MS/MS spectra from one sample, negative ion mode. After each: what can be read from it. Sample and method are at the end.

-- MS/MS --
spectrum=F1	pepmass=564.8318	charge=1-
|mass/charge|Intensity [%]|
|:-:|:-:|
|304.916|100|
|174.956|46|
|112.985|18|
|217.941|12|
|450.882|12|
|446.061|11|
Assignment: Likely inorganic or metal-containing ion. (p = 0.80). It comes off at 1371 s. Collision energy 25.

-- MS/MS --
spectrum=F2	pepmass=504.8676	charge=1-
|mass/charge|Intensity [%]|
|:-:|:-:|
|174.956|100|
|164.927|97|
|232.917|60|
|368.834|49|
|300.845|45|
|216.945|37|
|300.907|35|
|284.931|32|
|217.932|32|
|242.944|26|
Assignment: Likely inorganic or metal-containing ion. (p = 0.80). It comes off at 1372 s. Collision energy 25.

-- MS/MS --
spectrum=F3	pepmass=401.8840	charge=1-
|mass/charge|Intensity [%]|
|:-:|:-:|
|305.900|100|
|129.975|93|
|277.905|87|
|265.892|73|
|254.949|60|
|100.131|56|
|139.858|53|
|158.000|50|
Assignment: Likely inorganic or metal-containing ion. (p = 0.65). It comes off at 1374 s. Collision energy 25.

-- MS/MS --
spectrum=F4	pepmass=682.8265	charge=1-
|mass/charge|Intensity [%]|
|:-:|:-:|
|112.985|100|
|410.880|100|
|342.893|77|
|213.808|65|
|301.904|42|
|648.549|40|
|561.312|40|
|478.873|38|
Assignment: Likely inorganic or metal-containing ion. (p = 0.65). It comes off at 1374 s. Collision energy 25.

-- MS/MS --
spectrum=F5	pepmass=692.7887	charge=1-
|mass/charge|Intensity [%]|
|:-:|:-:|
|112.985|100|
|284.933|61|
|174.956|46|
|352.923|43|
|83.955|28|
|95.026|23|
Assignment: Likely inorganic or metal-containing ion. (p = 0.80). It comes off at 1375 s. Collision energy 25.

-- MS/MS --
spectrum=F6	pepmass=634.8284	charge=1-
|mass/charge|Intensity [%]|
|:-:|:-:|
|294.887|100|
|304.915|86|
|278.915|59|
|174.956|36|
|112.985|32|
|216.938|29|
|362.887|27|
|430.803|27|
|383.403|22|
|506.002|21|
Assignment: Likely inorganic or metal-containing ion. (p = 0.80). It comes off at 1376 s. Collision energy 25.

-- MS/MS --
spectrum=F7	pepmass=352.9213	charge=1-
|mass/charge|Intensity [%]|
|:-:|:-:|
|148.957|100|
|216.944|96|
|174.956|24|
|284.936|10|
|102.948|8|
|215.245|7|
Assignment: Likely inorganic or metal-containing ion. (p = 0.80). It comes off at 1377 s. Collision energy 25.

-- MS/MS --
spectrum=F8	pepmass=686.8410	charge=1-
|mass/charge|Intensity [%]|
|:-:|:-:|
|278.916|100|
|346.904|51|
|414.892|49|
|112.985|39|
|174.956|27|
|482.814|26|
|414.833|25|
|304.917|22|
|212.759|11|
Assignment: Likely inorganic or metal-containing ion. (p = 0.80). It comes off at 1379 s. Collision energy 25.

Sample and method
Source: Homo sapiens
Acquired on: ABI Sciex 6600 TripleTOF
Run details: genotype: wild type; strain: PLC/PRF/5 (PLC) hepatocellular carcinoma cell line; material: Cultured cells; chromatography: HILIC; ACQUITY UPLC BEH Amide (100 x 2.1mm,1.7um)
Title: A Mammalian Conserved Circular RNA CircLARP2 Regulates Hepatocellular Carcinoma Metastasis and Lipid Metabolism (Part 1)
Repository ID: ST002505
